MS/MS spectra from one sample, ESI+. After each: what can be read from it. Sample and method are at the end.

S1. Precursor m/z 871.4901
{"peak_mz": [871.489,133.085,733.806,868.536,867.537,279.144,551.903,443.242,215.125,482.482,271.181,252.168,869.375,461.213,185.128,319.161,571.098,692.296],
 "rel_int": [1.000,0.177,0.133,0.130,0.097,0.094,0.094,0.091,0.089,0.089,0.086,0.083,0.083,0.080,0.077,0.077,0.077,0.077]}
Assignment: Best ion formula, uncertain: C39H76NaO19+. This ion alone may not settle the call. Elutes at 4.1 min.

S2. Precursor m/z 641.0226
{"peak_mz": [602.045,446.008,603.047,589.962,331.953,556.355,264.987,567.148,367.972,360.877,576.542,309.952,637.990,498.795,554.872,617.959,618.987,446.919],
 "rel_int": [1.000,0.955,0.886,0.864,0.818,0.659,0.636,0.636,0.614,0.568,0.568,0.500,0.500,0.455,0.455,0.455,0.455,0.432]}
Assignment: Likely inorganic or metal-containing ion. Elutes at 0.6 min.

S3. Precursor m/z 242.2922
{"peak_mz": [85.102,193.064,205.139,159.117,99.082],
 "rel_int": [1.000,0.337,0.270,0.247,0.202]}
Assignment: No annotation. Elutes at 5.5 min.

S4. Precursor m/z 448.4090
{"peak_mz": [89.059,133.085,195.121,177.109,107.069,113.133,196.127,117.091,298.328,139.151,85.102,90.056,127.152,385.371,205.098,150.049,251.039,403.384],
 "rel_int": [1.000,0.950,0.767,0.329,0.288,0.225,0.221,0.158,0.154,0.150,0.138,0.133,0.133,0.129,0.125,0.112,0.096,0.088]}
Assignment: Best ion formula, uncertain: C26H55O5+. The selected precursor is its M+1 isotope peak. Elutes at 8.5 min.

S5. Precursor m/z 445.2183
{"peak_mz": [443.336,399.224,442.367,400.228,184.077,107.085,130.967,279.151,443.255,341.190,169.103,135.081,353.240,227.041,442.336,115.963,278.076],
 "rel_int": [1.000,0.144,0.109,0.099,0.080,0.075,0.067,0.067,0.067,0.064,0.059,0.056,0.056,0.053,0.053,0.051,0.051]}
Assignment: Small ions: 135.081 C9H11O+, 107.085 C8H11+. Elutes at 9.6 min.

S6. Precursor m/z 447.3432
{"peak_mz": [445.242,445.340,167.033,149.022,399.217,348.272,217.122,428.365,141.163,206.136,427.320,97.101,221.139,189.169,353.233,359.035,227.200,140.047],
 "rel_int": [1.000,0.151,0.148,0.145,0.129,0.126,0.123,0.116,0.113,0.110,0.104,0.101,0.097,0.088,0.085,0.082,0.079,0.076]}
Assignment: Small ions: 141.163 C10H21+, 97.101 C7H13+. Elutes at 9.2 min.

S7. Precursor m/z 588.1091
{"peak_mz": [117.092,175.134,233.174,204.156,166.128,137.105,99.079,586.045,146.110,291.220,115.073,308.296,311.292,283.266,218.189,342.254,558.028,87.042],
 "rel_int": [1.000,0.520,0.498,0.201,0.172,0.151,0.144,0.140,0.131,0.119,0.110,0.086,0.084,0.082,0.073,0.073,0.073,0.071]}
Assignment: Small ions: 117.092 C6H13O2+. Elutes at 9.1 min.

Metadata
Organism or sample type: Homo sapiens
Instrument: maXis impact HD
Study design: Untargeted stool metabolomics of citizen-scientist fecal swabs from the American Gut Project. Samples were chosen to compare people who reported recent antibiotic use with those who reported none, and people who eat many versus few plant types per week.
Extract: 90% ethanol-water
Material: stool (fecal swab)
Method: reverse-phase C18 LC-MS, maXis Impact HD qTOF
Title: American Gut Phase 1 - Metabolomics
Tags: human, stool, fecal, metabolome
